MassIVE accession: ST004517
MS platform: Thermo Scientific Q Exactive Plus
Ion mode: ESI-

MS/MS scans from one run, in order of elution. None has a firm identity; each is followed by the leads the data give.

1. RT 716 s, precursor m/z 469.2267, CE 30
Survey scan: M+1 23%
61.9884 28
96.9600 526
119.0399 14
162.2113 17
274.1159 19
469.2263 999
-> Likely formula C24H38O7S ([M-H]-, ion C24H37O7S-). This scan alone may not settle the call. Confidence 0.73.
Peak assignments: m/z 469.2263 C24H37O7S- (precursor); m/z 96.9600 HO4S-

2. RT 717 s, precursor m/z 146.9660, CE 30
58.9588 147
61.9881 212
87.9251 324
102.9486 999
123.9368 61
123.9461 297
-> Likely inorganic or metal-containing ion. Confidence 0.80. The spectrum may be mixed.

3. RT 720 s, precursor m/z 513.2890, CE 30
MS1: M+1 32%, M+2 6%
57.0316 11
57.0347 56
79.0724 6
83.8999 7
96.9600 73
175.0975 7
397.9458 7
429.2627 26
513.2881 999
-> Likely formula C27H46O7S ([M-H]-, ion C27H45O7S-). Class: Steroids and steroid derivatives. This scan alone may not settle the call. Confidence 0.89.
Possible structures for C27H46O7S [M-H]- (probability): eurysterol A sulfonic acid, CC(C)CCCC(C)C1CCC2C1(C)CCC1C23CC(O)C2(O)CC(OS(=O)(=O)O)CCC12CO3 (15%); CC(C)CCCC(C)C1CCC2C3=CC(OS(=O)(=O)O)C4(O)CC(O)CCC4(C)C3(O)CCC21C (9%); CC(C)CC(O)CC(C)C1CCC2C3CC4OC45C(O)C(OS(=O)(=O)O)CCC5(C)C3CCC12C (4%); CC(CC=CC(C)C1CCC2C1(C)CCC1C3(C)CCC(O)CC3CC(O)C12O)COS(=O)(=O)O (3%); something else (69%)
Peak assignments: m/z 513.2881 C27H45O7S- (precursor); m/z 429.2627 C26H37O5- loss of CH8O2S; m/z 175.0975 C8H15O4-; m/z 96.9600 HO4S-; m/z 57.0347 C3H5O-

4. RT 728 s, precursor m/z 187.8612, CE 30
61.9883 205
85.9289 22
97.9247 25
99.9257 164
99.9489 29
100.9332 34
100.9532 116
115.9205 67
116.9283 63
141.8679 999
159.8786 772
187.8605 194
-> Likely inorganic or metal-containing ion. Confidence 0.80.

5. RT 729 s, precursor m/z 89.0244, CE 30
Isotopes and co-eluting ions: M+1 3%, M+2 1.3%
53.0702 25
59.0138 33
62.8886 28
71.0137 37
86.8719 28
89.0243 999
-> Tentatively Glyceraldehyde, O=CC(O)CO or a related isomer (C3H6O3, [M-H]-).

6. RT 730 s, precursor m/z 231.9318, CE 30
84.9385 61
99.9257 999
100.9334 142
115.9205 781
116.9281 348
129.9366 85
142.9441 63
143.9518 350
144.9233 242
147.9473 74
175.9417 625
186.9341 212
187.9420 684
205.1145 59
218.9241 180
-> Likely inorganic or metal-containing ion. Confidence 0.80.

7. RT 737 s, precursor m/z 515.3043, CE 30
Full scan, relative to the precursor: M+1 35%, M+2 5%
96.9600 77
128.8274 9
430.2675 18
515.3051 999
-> Likely formula C27H48O7S ([M-H]-, ion C27H47O7S-). Class: Steroids and steroid derivatives. This scan alone may not settle the call. Confidence 0.87.
Possible structures for C27H48O7S [M-H]- (probability): CC(CO)CCCC(C)C1CCC2C3C(O)CC4C(O)C(OS(=O)(=O)O)CCC4(C)C3CCC12C (12%); CC(CCCC(C)C1CCC2C3C(O)CC4C(O)C(O)CCC4(C)C3CCC12C)COS(=O)(=O)O (9%); CC(C)C(CCC(C)C1CC(O)C2C3CC(O)C4CC(O)CCC4(C)C3CCC12C)OS(=O)(=O)O (5%); CC(CCCC(C)C1CCC2C1(C)CCC1C3(C)CCC(O)CC3CC(O)C12O)COS(=O)(=O)O (4%); something else (70%)
Peak assignments: m/z 515.3051 C27H47O7S- (precursor); m/z 96.9600 HO4S-

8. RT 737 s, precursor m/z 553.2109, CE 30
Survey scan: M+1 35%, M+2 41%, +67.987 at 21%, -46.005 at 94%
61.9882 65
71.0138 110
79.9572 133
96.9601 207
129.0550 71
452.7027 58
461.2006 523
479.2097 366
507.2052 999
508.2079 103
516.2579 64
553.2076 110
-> Precursor loses CH2O2 to 507.2052, C2H2O3 to 479.2097. Tentative formulas, best first: C27H37O10S-, score 0.28.
